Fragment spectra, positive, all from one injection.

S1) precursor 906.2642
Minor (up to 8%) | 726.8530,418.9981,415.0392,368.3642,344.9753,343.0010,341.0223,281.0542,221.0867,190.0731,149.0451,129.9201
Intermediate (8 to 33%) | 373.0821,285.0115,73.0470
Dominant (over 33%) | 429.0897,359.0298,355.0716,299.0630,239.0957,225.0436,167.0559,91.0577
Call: Likely siloxane background ion. tR 8.1 min. Collision energy 30.

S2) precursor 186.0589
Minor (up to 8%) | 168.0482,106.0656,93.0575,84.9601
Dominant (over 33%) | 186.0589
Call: Best ion formula, uncertain: C8H12NO2S+. The call may need more than this one scan. tR 8.1 min. Collision energy 30.
Peak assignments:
93.0575 C6H7N+•
106.0656 C7H8N+
168.0482 C8H10NOS+
186.0589 C8H12NO2S+ (precursor)

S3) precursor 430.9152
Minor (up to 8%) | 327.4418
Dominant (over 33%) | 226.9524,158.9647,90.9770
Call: Probably not a sample metabolite as such: salt cluster ion, C6H6O12Na7+. tR 8.2 min. Collision energy 30.

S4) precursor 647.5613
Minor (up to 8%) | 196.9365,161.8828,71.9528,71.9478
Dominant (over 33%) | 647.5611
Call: The ion is C39H76NaO5+. This ion alone may not settle the call. tR 8.3 min. Collision energy 30.

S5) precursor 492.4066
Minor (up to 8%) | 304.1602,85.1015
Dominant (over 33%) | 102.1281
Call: Best ion formula, uncertain: C30H54NO4+. tR 8.3 min. Collision energy 30.
Peak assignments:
85.1015 C6H13+
102.1281 C6H16N+

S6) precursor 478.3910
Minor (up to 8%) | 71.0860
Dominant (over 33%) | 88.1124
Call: Best ion formula, uncertain: C29H52NO4+. tR 8.3 min. Collision energy 30.
Peak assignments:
88.1124 C5H14N+

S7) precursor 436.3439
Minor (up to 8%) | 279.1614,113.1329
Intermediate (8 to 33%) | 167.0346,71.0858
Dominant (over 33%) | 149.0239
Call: Likely formula C26H42O4 ([M+NH4]+, ion C26H46NO4+). Class: Benzene and substituted derivatives. tR 8.3 min. Collision energy 30.
Peak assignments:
71.0858 C5H11+
113.1329 C8H17+
149.0239 C8H5O3+
167.0346 C8H7O4+
Ranked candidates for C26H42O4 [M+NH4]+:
Dinonyl phthalate, CCCCCCCCCOC(=O)c1ccccc1C(=O)OCCCCCCCCC (0.11)
Octyl decyl phthalate, CCCCCCCCCCOC(=O)c1ccccc1C(=O)OCCCCCCCC (0.05)
1-O-heptyl 2-O-undecyl benzene-1,2-dicarboxylate, CCCCCCCCCCCOC(=O)c1ccccc1C(=O)OCCCCCCC (0.04)
bis(2-ethylheptyl) benzene-1,2-dicarboxylate, CCCCCC(CC)COC(=O)c1ccccc1C(=O)OCC(CC)CCCCC (0.03)
not listed (0.77)

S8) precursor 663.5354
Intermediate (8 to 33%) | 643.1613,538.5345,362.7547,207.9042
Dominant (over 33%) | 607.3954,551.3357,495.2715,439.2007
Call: The ion is C39H76KO5+. This ion alone may not settle the call. Some main peaks are unassigned, so the spectrum may be mixed. tR 8.3 min. Collision energy 30.

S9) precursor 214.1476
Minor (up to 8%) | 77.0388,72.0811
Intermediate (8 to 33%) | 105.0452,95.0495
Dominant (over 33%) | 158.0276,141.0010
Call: No confident match or formula. The spectrum may be mixed. tR 8.4 min. Collision energy 30.

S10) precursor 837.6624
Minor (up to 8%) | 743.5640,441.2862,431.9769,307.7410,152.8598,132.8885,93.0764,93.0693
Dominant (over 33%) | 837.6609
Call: [M+Na]+ of C51H90O7; probably Sitoindoside I, CCCCCCCCCCCCCCCC(=O)OCC1OC(OC2CCC3(C)C(=CCC4C3CCC3(C)C(C(C)CCC(CC)C(C)C)CCC43)C2)C(O)C(O)C1O or a near isomer. Class: Steroids and steroid derivatives. tR 8.5 min. Collision energy 30.
Peak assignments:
93.0693 C7H9+
441.2862 C24H41O7+
837.6609 C51H90NaO7+ (precursor)
Ranked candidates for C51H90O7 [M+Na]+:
Sitoindoside I, CCCCCCCCCCCCCCCC(=O)OCC1OC(OC2CCC3(C)C(=CCC4C3CCC3(C)C(C(C)CCC(CC)C(C)C)CCC43)C2)C(O)C(O)C1O (0.32)
CCCCCCCCCCCCCCCC(=O)OC1C(OC2CCC3(C)C(=CCC4C3CCC3(C)C(C(C)CCC(CC)C(C)C)CCC43)C2)OC(CO)C(O)C1O (0.06)
CCCCCCCCCCCCCCCC(=O)OC1C(CO)OC(OC2CCC3(C)C(=CCC4C3CCC3(C)C(C(C)CCC(CC)C(C)C)CCC43)C2)C(O)C1O (0.05)
CCCCCCCCCCCCCCCC(=O)OC1C(O)C(CO)OC(OC2CCC3(C)C(=CCC4C3CCC3(C)C(C(C)CCC(CC)C(C)C)CCC43)C2)C1O (0.04)
CCC(CCC(C)C1CCC2C3CC=C4CC(OC5OC(COC(=O)CCCCCCCCCCCCC(C)C)C(O)C(O)C5O)CCC4(C)C3CCC12C)C(C)C (0.04)
not listed (0.49)

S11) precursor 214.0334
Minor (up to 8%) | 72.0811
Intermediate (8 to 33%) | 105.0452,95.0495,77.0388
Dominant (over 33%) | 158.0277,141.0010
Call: Unknown. The spectrum may be mixed. tR 8.5 min. Collision energy 30.

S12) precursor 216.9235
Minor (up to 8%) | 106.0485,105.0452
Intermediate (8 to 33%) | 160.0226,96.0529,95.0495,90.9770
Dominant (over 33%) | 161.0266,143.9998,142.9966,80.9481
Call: Probably not a sample metabolite as such: salt cluster ion, C2O2ClF3Na3+. The spectrum may be mixed. tR 8.5 min. Collision energy 30.

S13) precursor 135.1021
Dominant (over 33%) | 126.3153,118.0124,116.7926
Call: The ion is C6H15O3+. This scan alone may not settle the call. Some main peaks are unassigned, so the spectrum may be mixed. tR 8.6 min. Collision energy 30.

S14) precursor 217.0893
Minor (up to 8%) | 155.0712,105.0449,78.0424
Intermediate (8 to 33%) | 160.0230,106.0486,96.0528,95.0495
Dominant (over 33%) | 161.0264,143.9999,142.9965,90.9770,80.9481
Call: Neutral losses: C4H8 to 161.0264. Small ions: 95.0495 C6H7O+. tR 8.6 min. Collision energy 30.

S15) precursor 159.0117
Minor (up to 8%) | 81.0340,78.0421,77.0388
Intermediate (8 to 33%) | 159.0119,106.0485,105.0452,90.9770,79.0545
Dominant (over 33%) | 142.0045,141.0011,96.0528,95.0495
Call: The ion is C6H7O3S+. Some main peaks are unassigned, so the spectrum may be mixed. The spectrum may be mixed. tR 8.8 min. Collision energy 30.

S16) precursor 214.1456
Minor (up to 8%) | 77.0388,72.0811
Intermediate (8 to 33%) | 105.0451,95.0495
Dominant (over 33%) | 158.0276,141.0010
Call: Small ions: 95.0495 C6H7O+. The spectrum may be mixed. tR 8.8 min. Collision energy 30.

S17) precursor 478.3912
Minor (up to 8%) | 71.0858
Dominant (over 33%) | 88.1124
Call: Best ion formula, uncertain: C29H52NO4+. tR 8.8 min. Collision energy 30.
Peak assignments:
88.1124 C5H14N+

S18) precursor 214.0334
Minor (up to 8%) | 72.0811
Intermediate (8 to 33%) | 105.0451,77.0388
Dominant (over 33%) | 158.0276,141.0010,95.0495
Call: No confident match or formula. The spectrum may be mixed. tR 8.9 min. Collision energy 30.

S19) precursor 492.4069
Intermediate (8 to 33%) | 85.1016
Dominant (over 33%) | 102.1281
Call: Best ion formula, uncertain: C30H54NO4+. tR 8.9 min. Collision energy 30.
Peak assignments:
85.1016 C6H13+
102.1281 C6H16N+

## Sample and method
Sample origin: Homo sapiens
Mass spectrometer: Thermo Q Exactive Plus Orbitrap
This injection: material: jejunum lumen supernatant; method: CSH, positive mode; time: time point 11; factor: Time point 11
Dataset: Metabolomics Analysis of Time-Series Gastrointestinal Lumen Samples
